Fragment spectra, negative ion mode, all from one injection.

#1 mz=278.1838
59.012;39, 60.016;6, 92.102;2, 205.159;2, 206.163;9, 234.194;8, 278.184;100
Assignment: Tentative composition C17H25O3-. The selected precursor is its M+1 isotope peak. RT = 91 s CE 32.5.

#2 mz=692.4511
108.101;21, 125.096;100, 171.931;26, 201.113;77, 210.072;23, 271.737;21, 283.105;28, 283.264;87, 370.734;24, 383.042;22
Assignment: Ion C35H67NO10P-, likely [M-H]- of C35H68NO10P; structure open. RT = 153 s CE 32.5.

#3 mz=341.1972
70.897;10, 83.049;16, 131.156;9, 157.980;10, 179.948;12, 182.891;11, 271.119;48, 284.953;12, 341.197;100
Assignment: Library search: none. Ranked ion formulas (unconfirmed): C19H25N4O2- 0.10. RT = 158 s CE 32.5.

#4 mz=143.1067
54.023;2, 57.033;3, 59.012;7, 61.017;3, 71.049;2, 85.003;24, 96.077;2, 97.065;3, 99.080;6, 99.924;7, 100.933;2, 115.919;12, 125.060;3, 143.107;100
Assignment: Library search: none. Formula: undetermined. Precursor loses C2H6O to 97.065. RT = 172 s CE 32.5.

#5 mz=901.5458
92.098;81, 92.103;53, 95.124;40, 164.196;46, 241.011;84 (C6H10O8P-), 244.720;48, 283.264;100 (C18H35O2-), 292.933;38, 319.227;54 (C20H31O3-), 901.536;80 (C47H82O14P- precursor)
Assignment: A weak lead: PI 38:4;O, C47H83O14P, [M-H]-. Estimated probability 0.59. RT = 178 s CE 32.5.

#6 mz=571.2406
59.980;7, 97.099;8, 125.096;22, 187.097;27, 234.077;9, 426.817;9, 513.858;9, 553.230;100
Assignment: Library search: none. Ranked ion formulas (unconfirmed): C28H35N4O9- 0.40. RT = 178 s CE 32.5.

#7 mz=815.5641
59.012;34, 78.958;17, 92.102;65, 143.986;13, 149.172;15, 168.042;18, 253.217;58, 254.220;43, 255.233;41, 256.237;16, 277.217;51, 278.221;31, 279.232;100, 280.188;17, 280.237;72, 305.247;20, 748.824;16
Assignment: Tentative composition C44H81NO10P-. The selected precursor is its M+1 isotope peak. RT = 195 s CE 32.5.

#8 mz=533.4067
59.012;100, 76.635;16, 94.175;19, 121.197;18, 125.025;20, 134.275;21, 203.401;18, 404.593;20, 473.385;81 (C28H49N4O2- loss of C2H4O2)
Assignment: Tentative composition C30H53N4O4-. Estimated probability 0.53. RT = 276 s CE 32.5.

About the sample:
Sample origin: Homo sapiens
MS platform: Thermo Q Exactive Orbitrap
Study design: Human CD34+ derived erythroid cells were CRISPR edited to delete GLUT1 (SLC2A1) or given a non-targeting guide, then differentiated into reticulocytes. Metabolomics and lipidomics were run to find metabolic changes from GLUT1 absence.
This injection: material: cultured CD34+-derived reticulocytes; extract: MeOH:MeCN:H2O (5:3:2); method: lipidomics, negative mode
Data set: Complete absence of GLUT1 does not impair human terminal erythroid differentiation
